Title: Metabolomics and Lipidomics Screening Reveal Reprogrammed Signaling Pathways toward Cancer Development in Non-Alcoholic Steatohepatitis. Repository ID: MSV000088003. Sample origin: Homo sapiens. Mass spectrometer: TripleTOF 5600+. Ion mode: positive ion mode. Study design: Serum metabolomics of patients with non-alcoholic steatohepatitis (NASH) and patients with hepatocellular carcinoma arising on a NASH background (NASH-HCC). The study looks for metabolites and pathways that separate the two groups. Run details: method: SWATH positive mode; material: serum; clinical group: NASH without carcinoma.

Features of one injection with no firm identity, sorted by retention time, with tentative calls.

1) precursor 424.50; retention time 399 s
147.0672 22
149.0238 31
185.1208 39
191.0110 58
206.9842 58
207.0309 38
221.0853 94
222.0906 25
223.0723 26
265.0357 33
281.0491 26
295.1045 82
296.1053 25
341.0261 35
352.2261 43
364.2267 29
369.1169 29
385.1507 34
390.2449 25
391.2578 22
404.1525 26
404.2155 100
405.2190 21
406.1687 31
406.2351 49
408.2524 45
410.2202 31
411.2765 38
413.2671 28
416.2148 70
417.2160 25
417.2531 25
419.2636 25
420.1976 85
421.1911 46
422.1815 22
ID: Likely siloxane background ion. A better scan would help confirm this.

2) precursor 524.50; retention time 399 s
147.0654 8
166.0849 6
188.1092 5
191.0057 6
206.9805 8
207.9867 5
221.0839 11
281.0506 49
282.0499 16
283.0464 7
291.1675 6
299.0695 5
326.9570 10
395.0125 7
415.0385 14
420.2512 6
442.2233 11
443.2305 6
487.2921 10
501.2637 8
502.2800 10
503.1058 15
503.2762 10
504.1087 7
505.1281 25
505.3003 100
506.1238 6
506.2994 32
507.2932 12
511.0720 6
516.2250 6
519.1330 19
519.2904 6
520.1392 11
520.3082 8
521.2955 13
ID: Likely siloxane background ion. A better scan would help confirm this.

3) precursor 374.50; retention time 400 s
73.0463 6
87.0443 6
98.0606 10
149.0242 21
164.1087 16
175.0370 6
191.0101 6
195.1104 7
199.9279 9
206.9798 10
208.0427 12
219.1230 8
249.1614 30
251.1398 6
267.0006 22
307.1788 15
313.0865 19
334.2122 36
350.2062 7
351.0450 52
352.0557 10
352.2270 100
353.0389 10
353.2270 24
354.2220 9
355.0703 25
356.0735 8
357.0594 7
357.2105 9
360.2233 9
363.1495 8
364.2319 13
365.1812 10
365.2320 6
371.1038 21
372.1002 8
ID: Likely siloxane background ion. A better scan would help confirm this.

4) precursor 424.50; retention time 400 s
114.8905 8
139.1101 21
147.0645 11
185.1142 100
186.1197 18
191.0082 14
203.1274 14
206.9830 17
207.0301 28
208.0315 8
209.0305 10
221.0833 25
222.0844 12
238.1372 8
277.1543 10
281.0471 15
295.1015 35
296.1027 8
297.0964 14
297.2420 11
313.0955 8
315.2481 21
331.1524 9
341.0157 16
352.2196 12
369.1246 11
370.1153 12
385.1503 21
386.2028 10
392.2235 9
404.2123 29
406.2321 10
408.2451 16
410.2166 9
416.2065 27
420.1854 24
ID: Likely siloxane background ion. A better scan would help confirm this.

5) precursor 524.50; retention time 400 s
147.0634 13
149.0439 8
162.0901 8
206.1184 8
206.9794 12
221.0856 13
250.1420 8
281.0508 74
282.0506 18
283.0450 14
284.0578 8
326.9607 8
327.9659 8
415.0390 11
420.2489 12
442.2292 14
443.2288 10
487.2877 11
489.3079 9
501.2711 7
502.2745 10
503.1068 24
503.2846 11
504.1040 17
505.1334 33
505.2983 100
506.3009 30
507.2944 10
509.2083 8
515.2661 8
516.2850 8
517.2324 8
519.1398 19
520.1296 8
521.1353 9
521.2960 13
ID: Likely siloxane background ion. A better scan would help confirm this.

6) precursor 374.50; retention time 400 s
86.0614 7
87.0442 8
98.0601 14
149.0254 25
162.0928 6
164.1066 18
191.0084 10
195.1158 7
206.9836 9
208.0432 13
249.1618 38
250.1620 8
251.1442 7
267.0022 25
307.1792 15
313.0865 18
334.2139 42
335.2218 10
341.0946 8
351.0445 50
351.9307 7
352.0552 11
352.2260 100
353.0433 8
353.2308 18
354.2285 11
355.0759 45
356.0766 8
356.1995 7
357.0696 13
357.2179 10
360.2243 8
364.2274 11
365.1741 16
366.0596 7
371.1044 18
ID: Likely siloxane background ion. A better scan would help confirm this.

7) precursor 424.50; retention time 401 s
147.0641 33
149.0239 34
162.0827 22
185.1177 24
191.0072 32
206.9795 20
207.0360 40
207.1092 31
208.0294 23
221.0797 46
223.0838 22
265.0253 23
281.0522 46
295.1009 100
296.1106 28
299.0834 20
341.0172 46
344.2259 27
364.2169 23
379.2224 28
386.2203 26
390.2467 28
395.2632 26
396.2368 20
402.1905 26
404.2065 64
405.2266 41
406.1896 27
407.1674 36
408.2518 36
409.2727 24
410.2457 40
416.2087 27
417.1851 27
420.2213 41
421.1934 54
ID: Likely siloxane background ion. A better scan would help confirm this.

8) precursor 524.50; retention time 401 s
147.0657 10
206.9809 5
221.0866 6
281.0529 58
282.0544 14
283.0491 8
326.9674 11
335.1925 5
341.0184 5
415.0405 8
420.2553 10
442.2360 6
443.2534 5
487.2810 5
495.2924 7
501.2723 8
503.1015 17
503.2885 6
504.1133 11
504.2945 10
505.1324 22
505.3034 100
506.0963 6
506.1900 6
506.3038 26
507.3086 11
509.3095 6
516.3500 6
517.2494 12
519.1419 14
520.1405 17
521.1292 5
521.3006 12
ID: Likely siloxane background ion. A better scan would help confirm this.
